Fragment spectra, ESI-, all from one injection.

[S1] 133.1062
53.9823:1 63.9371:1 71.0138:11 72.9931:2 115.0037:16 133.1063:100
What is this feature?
Formula: undetermined. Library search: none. Retention 1.2 min. Collision energy 40.

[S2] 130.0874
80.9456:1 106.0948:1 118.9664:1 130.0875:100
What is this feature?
Ion formula C6H12NO2-; adduct and structure open. Retention 1.2 min. Collision energy 40.

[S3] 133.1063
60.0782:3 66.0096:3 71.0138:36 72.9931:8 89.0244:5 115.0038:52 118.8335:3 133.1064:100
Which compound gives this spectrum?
Formula: undetermined. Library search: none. The spectrum may be mixed. Retention 1.1 min. Collision energy 40.

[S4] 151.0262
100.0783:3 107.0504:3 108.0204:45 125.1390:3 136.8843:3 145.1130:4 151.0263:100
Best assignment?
Losses from the precursor: HNCO to 108.0204. [M-H]- of C5H4N4O2; best candidate, uncertain: Oxypurinol, O=c1nc2[nH][nH]cc-2c(=O)[nH]1. Confidence 0.55. Retention 1.5 min. Collision energy 40.
Structure candidates for C5H4N4O2 [M-H]-, most likely first: Oxypurinol, O=c1nc2[nH][nH]cc-2c(=O)[nH]1 0.55; none of these 0.45

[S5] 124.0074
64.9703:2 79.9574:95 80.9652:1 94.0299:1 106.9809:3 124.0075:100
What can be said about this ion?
[M-H]- of C2H7NO3S; best candidate, uncertain: Taurine, NCCS(=O)(=O)O. Class: Organic sulfonic acids and derivatives. Confidence 0.62. Retention 0.9 min. Collision energy 40.
Structure candidates for C2H7NO3S [M-H]-, most likely first: Taurine, NCCS(=O)(=O)O 0.62; none of these 0.38

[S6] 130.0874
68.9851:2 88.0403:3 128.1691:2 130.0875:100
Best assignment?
Losses from the precursor: C3H6 to 88.0403. Ion formula C6H12NO2-; adduct and structure open. Retention 1.0 min. Collision energy 40.

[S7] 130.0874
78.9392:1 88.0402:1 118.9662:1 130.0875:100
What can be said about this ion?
Losses from the precursor: C3H6 to 88.0402. Ion formula C6H12NO2-; adduct and structure open. Retention 1.3 min. Collision energy 40.

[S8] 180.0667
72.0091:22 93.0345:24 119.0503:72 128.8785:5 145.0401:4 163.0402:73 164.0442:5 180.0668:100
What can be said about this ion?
Losses from the precursor: NH3 to 163.0402. [M-H]- of C9H11NO3, probably Tyrosine, NC(Cc1ccc(O)cc1)C(=O)O. Class: Carboxylic acids and derivatives. Confidence 0.89. Retention 1.0 min. Collision energy 40.
Structure candidates for C9H11NO3 [M-H]-, most likely first: Tyrosine, NC(Cc1ccc(O)cc1)C(=O)O 0.89; 2-amino-3-(6-oxocyclohexa-2,4-dien-1-yl)propanoic acid, NC(CC1C=CC=CC1=O)C(=O)O 0.03; none of these 0.08

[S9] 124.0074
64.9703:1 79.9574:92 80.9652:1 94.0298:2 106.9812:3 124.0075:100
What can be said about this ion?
[M-H]- of C2H7NO3S; best candidate, uncertain: Taurine, NCCS(=O)(=O)O. Class: Organic sulfonic acids and derivatives. Confidence 0.62. Retention 1.0 min. Collision energy 40.
Structure candidates for C2H7NO3S [M-H]-, most likely first: Taurine, NCCS(=O)(=O)O 0.62; none of these 0.38

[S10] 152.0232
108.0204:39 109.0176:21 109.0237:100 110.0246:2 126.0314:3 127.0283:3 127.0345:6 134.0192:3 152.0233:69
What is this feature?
Formula: undetermined. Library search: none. The spectrum may be mixed. Retention 1.1 min. Collision energy 40.

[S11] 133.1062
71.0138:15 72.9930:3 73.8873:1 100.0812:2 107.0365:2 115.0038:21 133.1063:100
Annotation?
Formula: undetermined. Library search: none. Retention 1.3 min. Collision energy 40.

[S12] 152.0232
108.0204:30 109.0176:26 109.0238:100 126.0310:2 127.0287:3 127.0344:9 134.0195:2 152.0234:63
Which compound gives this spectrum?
Formula: undetermined. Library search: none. The spectrum may be mixed. Retention 1.0 min. Collision energy 40.

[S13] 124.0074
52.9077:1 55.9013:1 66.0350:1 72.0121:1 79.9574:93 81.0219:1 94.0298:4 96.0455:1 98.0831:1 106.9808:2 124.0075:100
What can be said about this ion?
[M-H]- of C2H7NO3S; best candidate, uncertain: Taurine, NCCS(=O)(=O)O. Class: Organic sulfonic acids and derivatives. Confidence 0.62. Retention 1.2 min. Collision energy 40.
Structure candidates for C2H7NO3S [M-H]-, most likely first: Taurine, NCCS(=O)(=O)O 0.62; none of these 0.38

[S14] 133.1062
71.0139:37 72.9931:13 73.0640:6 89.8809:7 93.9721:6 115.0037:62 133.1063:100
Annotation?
Formula: undetermined. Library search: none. Retention 1.4 min. Collision energy 40.

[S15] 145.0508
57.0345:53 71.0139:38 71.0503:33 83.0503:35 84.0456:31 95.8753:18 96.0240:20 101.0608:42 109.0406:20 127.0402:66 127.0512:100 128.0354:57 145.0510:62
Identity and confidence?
Losses from the precursor: H2O to 127.0402, CO2 to 101.0608, C2H2O3 to 71.0503. Main product ions: 127.0402 C6H7O3-, 101.0608 C5H9O2-, 83.0503 C5H7O-, 71.0503 C4H7O-, 71.0139 C3H3O2-, 57.0345 C3H5O-. Ion formula C6H9O4-; adduct and structure open. Confidence 1.00. The spectrum may be mixed. Retention 0.9 min. Collision energy 40.

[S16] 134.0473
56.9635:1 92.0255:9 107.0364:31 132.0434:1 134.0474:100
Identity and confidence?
Losses from the precursor: HCN to 107.0364. [M-H]- of C5H5N5, probably Adenine, Nc1nc[nH]c2ncnc1-2. Confidence 0.81. Retention 1.6 min. Collision energy 40.
Structure candidates for C5H5N5 [M-H]-, most likely first: Adenine, Nc1nc[nH]c2ncnc1-2 0.81; 1H-Pyrazolo[3,4-d]pyrimidin-4-amine, Nc1ncnc2[nH]ncc12 0.07; none of these 0.12

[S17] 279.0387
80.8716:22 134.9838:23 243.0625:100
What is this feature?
Losses from the precursor: HCl to 243.0625. Best ion formula, uncertain: C9H12ClN2O6-. Confidence 0.51. Retention 1.3 min. Collision energy 40.
Structure candidates for C9H12N2O6 [M+Cl]-, most likely first: Pseudouridine, O=c1[nH]cc(C2OC(CO)C(O)C2O)c(=O)[nH]1 0.29; none of these 0.71

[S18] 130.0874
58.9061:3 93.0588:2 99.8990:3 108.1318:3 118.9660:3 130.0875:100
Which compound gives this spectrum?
Ion formula C6H12NO2-; adduct and structure open. Retention 1.4 min. Collision energy 40.

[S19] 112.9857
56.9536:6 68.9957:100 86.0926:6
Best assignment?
Losses from the precursor: CO2 to 68.9957. [M-H]- of C2HF3O2; best candidate, uncertain: Trifluoroacetic acid, O=C(O)C(F)(F)F. Class: Carboxylic acids and derivatives. Confidence 0.53. Retention 1.0 min. Collision energy 40.
Structure candidates for C2HF3O2 [M-H]-, most likely first: Trifluoroacetic acid, O=C(O)C(F)(F)F 0.53; 2,2-difluoro-2-hydroxyacetyl fluoride, O=C(F)C(O)(F)F 0.10; 3,3,4-trifluorodioxetane, FC1OOC1(F)F 0.04; none of these 0.33

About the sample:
Species: Homo sapiens
MS platform: Thermo Q Exactive HF-X Orbitrap
Run details: material: monocytes (cultured cells); method: reversed phase C18, negative mode; treatment: beta-glucan plus physiologic carbon sources; sample source: Cultured cells; chromatography: Reversed phase; ACQUITY UPLC BEH C18 (100 x 2.1mm,1.7um)
Data set: Lactate activates trained immunity by fueling the tricarboxylic acid cycle and regulating histone lactylation
Repository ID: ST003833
